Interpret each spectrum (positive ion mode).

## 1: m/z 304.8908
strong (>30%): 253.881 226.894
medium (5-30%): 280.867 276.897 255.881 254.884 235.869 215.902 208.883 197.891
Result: Likely inorganic or metal-containing ion. Confidence 0.80. tR 5 s.

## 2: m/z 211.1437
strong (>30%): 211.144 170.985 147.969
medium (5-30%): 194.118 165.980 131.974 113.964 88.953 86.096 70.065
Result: Best ion formula, uncertain: C11H19N2O2+. This spectrum alone may not be enough to confirm it. Much of the strong signal is not assigned to this ion. tR 11 s.

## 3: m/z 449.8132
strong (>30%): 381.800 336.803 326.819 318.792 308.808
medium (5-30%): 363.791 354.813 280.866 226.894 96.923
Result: Likely inorganic or metal-containing ion. Confidence 0.80. tR 11 s.

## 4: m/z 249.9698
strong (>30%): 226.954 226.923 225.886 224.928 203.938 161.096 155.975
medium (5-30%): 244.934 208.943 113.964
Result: Likely inorganic or metal-containing ion. Confidence 0.80. tR 13 s.

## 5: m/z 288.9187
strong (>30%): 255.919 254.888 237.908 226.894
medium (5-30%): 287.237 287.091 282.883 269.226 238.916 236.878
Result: Likely inorganic or metal-containing ion. Confidence 0.80. tR 13 s.

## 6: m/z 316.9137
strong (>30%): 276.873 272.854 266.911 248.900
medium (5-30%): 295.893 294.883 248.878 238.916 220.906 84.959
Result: Likely inorganic or metal-containing ion. Confidence 0.80. tR 13 s.

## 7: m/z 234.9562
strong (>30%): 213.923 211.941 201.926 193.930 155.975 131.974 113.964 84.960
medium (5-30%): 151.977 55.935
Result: Likely inorganic or metal-containing ion. Confidence 0.80. tR 13 s.

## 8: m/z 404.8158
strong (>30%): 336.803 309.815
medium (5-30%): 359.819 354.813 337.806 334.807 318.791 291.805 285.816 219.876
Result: Likely inorganic or metal-containing ion. Confidence 0.80. tR 23 s.

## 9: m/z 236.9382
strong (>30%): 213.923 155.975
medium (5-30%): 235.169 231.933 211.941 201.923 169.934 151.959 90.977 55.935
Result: Likely inorganic or metal-containing ion. Confidence 0.65. tR 26 s.

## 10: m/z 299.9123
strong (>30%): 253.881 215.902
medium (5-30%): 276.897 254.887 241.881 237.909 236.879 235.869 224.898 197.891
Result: Likely inorganic or metal-containing ion. Confidence 0.80. tR 26 s.

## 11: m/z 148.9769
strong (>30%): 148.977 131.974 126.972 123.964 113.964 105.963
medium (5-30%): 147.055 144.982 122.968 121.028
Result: Likely inorganic or metal-containing ion. Confidence 0.80. tR 26 s.

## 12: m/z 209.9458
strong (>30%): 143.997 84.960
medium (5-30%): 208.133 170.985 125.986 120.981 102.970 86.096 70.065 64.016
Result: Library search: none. No confident formula. tR 26 s.

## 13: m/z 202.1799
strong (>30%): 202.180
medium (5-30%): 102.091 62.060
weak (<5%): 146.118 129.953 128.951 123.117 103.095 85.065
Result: [M+H]+ of C11H23NO2, probably 4-Hydroxy-1-(2-hydroxyethyl)-2,2,6,6-tetramethylpiperidine, CC1(C)CC(O)CC(C)(C)N1CCO. Likely class: Piperidines. Confidence 0.78. tR 31 s.
Possible structures for C11H23NO2 [M+H]+ (probability): 4-Hydroxy-1-(2-hydroxyethyl)-2,2,6,6-tetramethylpiperidine, CC1(C)CC(O)CC(C)(C)N1CCO, p=78%; 1-(2-hydroxyethyl)-2,2,5,6-tetramethylpiperidin-4-ol, CC1C(O)CC(C)(C)N(CCO)C1C, p=4%; 1-(2-hydroxyethyl)-2,2,5,5-tetramethylpiperidin-4-ol, CC1(C)CN(CCO)C(C)(C)CC1O, p=4%; something else, p=14%
Peak formulas, by exact mass: m/z 62.060 C2H8NO+; m/z 102.091 C5H12NO+; m/z 123.117 C9H15+; m/z 146.118 C7H16NO2+; m/z 202.180 C11H24NO2+ (precursor)

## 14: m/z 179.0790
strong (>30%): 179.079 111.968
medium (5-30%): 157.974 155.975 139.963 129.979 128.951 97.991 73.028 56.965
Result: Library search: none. No confident formula. Low-mass fragments fit 73.028 C3H5O2+. tR 34 s.

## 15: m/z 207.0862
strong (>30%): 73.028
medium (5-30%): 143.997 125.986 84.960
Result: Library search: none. Tentative formulas, best first: C8H15O6+ (42% of fragment height). Low-mass fragments fit 73.028 C3H5O2+. tR 36 s.

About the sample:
Listed for the study as a whole: Alternaria sp. CIGOM4, Penicillium echinulatum CONTIG4, Biatriospora sp. CIGOM2, Penicillium sp. CIGOM10
Acquired on: Q Exactive Plus
Study design: Fungal strains isolated from deep-sea sediments of the Gulf of Mexico were grown on rice medium under different temperature, light and salinity conditions (OSMAC) to explore their chemistry and antimicrobial potential. Extracts were profiled by LC-MS/MS and molecular networking.
Material: rice culture organic extract
Dataset: CIGOM SELECTED 15 g 20210726 MASSIVE
Tags: marine fungi, deep-sea sediments, metabolomics
Accession: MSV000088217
